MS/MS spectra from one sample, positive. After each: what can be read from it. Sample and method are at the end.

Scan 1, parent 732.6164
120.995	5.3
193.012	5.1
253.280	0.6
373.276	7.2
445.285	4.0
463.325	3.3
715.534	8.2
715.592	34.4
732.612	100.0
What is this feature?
Ion formula probably C43H83NNaO6+. This ion alone may not settle the call. RT 546 s.

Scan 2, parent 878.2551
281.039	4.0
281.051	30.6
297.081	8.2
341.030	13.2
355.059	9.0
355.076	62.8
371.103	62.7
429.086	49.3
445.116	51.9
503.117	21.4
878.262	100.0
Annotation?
Likely siloxane background ion. RT 592 s.

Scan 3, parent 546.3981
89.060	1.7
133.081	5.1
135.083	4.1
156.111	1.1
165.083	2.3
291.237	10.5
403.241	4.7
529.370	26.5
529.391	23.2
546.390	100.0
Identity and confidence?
Neutral losses: NH3 to 529.370. Low-mass fragments fit 89.060 C4H9O2+. Formula: undetermined. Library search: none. RT 539 s.

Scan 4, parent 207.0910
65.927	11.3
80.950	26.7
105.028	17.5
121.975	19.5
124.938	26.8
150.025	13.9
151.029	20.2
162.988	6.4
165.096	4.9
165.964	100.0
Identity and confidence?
Probably not a sample metabolite as such: calcium adduct ion, CaC8H18NONa+. RT 733 s.

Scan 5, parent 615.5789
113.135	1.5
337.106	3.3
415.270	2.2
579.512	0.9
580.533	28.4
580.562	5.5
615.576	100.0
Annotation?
Ion formula probably C37H76NO5+. The selected precursor is its M+1 isotope peak. RT 495 s.

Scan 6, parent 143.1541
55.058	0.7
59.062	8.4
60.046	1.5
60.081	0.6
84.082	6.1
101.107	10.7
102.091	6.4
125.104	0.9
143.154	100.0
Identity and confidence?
C8H19N2+; most likely C8H18N2 as [M+H]+. No structure assigned. RT 590 s.

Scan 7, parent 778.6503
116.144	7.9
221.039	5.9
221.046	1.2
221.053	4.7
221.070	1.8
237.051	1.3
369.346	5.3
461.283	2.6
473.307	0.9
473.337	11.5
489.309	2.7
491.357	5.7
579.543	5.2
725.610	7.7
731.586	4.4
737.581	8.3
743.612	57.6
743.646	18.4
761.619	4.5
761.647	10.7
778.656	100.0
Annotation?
Neutral losses: H2O + NH3 to 743.612. Low-mass fragments fit 116.144 C7H18N+. Formula: undetermined. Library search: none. RT 668 s.

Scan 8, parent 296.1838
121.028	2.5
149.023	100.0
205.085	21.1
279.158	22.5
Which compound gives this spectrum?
Likely Dibutyl phthalate, CCCCOC(=O)c1ccccc1C(=O)OCCCC or a close isomer (C16H22O4, [M+NH4]+). Class: Benzene and substituted derivatives. RT 592 s.
Structure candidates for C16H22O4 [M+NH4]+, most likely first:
- Dibutyl phthalate, CCCCOC(=O)c1ccccc1C(=O)OCCCC 45%
- Diisobutyl phthalate, CC(C)COC(=O)c1ccccc1C(=O)OCC(C)C 3%
- something else 52%
Annotated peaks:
- 149.023 C8H5O3+
- 279.158 C16H23O4+ (loss of NH3)

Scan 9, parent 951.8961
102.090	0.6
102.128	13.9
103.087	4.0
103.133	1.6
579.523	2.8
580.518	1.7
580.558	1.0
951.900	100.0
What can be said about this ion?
Low-mass fragments fit 103.087 C4H11N2O+, 102.128 C6H16N+. Formula: undetermined. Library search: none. RT 656 s.

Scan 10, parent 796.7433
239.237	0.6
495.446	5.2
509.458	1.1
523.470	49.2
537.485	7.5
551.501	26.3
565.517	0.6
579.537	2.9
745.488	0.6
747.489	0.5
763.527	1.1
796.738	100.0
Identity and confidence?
Ion formula probably C49H98NO6+. RT 620 s.
Annotated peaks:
- 523.470 C33H63O4+
- 537.485 C34H65O4+
- 551.501 C35H67O4+
- 579.537 C37H71O4+
- 796.738 C49H98NO6+ (precursor)

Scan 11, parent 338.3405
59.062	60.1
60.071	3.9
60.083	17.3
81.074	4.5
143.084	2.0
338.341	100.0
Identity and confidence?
Ion formula probably C22H44NO+. This spectrum alone may not be enough to confirm it. RT 494 s.

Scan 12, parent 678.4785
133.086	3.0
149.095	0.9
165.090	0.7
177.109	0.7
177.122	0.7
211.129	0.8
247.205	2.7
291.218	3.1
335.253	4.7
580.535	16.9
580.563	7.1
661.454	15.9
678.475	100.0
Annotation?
C35H68NO11+; most likely C35H64O11 as [M+NH4]+. No structure assigned. RT 540 s.

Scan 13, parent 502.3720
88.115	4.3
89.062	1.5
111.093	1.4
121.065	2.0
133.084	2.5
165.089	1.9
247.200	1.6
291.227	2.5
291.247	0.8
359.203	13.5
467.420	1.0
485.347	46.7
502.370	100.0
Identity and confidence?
[M+NH4]+ of C27H48O7; a weak lead is CCCCCCC(C)(C)c1ccc(OCCOCCOCCOCCOCCOCCO)cc1 or something close to it. RT 551 s.
Structure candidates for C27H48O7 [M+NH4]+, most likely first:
- CCCCCCC(C)(C)c1ccc(OCCOCCOCCOCCOCCOCCO)cc1 12%
- CCCCCCCCCc1ccc(OCCOCCOCCOCCOCCOCCO)cc1 12%
- something else 76%
Annotated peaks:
- 121.065 C8H9O+
- 359.203 C18H31O7+
- 485.347 C27H49O7+ (loss of NH3)
- 502.370 C27H52NO7+ (precursor)

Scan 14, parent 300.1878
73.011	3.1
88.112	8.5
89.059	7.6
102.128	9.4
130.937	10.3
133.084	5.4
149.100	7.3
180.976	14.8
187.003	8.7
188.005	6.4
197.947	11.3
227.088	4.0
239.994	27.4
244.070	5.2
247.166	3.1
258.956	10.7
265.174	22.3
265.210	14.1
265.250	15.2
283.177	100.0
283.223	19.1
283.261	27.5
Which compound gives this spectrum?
Low-mass fragments fit 102.128 C6H16N+, 89.059 C4H9O2+, 88.112 C5H14N+. Formula: undetermined. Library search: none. RT 749 s.

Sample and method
Run type: standard
Material: lipid standards
Method: positive mode QTOF
Project: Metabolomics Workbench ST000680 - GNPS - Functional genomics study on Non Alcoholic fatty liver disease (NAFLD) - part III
